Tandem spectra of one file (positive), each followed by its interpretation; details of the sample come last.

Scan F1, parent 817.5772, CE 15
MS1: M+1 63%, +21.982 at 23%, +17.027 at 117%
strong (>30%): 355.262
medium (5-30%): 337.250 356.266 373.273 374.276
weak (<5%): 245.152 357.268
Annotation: Tentative composition C48H81O10+. Retention 5.5 min.

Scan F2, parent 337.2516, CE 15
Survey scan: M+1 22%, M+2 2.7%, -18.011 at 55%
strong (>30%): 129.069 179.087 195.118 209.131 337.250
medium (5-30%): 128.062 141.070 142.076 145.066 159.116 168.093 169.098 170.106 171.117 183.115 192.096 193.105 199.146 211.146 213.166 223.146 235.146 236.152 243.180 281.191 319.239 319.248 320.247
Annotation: Composition C24H33O+; not identified further. Another ion of the same compound would help confirm this. Retention 5.4 min.

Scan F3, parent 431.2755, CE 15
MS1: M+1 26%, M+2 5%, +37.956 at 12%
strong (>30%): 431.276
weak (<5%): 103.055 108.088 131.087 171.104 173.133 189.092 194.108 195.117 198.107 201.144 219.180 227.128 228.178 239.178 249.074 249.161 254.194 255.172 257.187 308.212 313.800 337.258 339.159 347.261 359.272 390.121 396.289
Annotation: Tentative composition C24H40NaO5+. Another ion of the same compound would help confirm this. Retention 6.0 min.

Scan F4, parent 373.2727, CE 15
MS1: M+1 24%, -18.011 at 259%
strong (>30%): 145.101 [C11H13+] 157.101 [C12H13+] 159.118 [C12H15+] 171.116 185.133 [C14H17+] 199.148 [C15H19+] 239.179 [C18H23+] 355.261 355.267
medium (5-30%): 105.070 [C8H9+] 107.086 [C8H11+] 117.070 [C9H9+] 119.085 [C9H11+] 128.062 [C10H8+•] 129.070 [C10H9+] 131.086 [C10H11+] 133.103 143.086 [C11H11+] 161.132 [C12H17+] 173.133 [C13H17+] 183.117 [C14H15+] 197.132 [C15H17+] 209.132 211.148 [C16H19+] 213.165 227.180 [C17H23+] 240.180 356.266
Annotation: [M+H-2H2O]+ of C24H40O5; best candidate, uncertain: cholic acid, CC(CCC(=O)O)C1CCC2C3C(O)CC4CC(O)CCC4(C)C3CC(O)C12C. Class: Steroids and steroid derivatives. Retention 5.5 min.
Candidates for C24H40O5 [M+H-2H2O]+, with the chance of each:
cholic acid, CC(CCC(=O)O)C1CCC2C3C(O)CC4CC(O)CCC4(C)C3CC(O)C12C, p=0.69
CC(CCC(=O)O)C1CC2C3C(O)CC4CC(O)CCC4(C)C3CC(O)C2(C)C1, p=0.03
avicholic acid, CC(CCC(=O)O)C1C(O)CC2C3C(O)CC4CC(O)CCC4(C)C3CCC21C, p=0.03
other, p=0.25

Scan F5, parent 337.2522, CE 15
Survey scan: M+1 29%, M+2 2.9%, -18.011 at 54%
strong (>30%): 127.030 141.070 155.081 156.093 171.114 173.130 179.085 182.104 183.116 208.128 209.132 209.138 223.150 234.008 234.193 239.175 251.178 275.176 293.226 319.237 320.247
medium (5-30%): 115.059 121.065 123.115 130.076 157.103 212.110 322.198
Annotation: Low-mass fragments fit 141.070 C11H9+, 121.065 C8H9O+. No formula scored well. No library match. Retention 6.0 min.

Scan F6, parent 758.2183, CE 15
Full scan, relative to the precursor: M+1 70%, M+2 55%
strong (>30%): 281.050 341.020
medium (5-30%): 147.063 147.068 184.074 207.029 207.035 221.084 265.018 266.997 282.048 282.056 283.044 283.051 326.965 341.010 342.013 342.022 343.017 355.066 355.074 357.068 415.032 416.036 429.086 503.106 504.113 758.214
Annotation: Reads as siloxane background ion. Retention 5.7 min.

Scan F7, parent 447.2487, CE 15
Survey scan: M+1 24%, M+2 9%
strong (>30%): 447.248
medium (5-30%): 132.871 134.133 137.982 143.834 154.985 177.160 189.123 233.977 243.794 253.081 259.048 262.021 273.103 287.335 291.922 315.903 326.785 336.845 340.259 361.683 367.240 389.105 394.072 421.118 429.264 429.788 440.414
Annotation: Tentative composition C24H40KO5+. This scan alone may not settle the call. Much of the strong signal is not assigned to this ion. Retention 5.6 min.

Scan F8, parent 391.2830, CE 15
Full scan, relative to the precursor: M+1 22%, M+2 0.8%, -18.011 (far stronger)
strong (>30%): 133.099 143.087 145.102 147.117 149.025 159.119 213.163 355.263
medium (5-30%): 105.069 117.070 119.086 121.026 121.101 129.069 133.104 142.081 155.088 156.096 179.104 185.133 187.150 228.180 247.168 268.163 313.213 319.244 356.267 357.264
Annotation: Composition C24H39O4+; not identified further. Another ion of the same compound would help confirm this. Retention 5.9 min.

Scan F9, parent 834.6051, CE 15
strong (>30%): 355.263 [C24H35O2+] 373.273 [C24H37O3+]
medium (5-30%): 147.065 [C6H11O4+] 221.083 281.048 281.054 355.068 356.069 356.261 356.270 357.066 357.271 374.282 426.322 [C24H44NO5+] 431.274 [C33H35+] 817.575
weak (<5%): 222.086 282.046 [C8H12NO10+] 282.055 283.045 [C12H11O8+] 341.017 358.070 374.272 426.314
Annotation: Likely cholic acid, CC(CCC(=O)O)C1CCC2C3C(O)CC4CC(O)CCC4(C)C3CC(O)C12C or a close isomer (C24H40O5, [2M+NH4]+). Another ion of the same compound would help confirm this. The spectrum may be mixed. Retention 5.4 min.

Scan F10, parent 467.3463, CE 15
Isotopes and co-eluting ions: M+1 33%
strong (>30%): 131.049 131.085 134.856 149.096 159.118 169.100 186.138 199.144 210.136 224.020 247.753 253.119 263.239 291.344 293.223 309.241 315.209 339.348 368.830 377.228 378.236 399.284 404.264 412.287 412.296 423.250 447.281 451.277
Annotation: Tentative composition C26H47N2O5+. Another ion of the same compound would help confirm this. Retention 5.6 min.

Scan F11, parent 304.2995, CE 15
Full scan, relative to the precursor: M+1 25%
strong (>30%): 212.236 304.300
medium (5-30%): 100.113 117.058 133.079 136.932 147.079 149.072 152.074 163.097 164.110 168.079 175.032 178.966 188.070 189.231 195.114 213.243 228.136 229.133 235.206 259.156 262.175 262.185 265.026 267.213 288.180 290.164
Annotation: Composition C21H38N+; not identified further. This scan alone may not settle the call. Retention 5.9 min.

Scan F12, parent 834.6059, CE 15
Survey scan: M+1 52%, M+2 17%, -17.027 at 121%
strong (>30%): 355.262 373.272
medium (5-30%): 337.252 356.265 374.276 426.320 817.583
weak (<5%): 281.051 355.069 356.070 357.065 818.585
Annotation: Composition C48H84NO10+; not identified further. Retention 6.0 min.

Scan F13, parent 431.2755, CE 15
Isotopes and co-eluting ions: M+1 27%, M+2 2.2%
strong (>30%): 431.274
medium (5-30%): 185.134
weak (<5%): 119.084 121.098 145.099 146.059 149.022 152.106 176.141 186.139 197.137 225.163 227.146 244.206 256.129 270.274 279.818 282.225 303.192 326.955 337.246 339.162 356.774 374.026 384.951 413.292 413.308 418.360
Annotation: No formula scored well. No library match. Retention 5.5 min.

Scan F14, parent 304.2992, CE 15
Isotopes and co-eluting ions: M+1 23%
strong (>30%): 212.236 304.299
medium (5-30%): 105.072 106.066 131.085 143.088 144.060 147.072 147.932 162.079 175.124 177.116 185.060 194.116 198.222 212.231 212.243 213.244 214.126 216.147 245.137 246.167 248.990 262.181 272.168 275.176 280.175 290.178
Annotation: No formula scored well. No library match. Retention 5.7 min.

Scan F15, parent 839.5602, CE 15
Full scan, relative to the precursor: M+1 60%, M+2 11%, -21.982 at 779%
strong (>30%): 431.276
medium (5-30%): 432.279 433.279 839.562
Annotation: Composition C48H80NaO10+; not identified further. Retention 5.7 min.

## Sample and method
Mass spectrometer: Waters SYNAPT G2-S
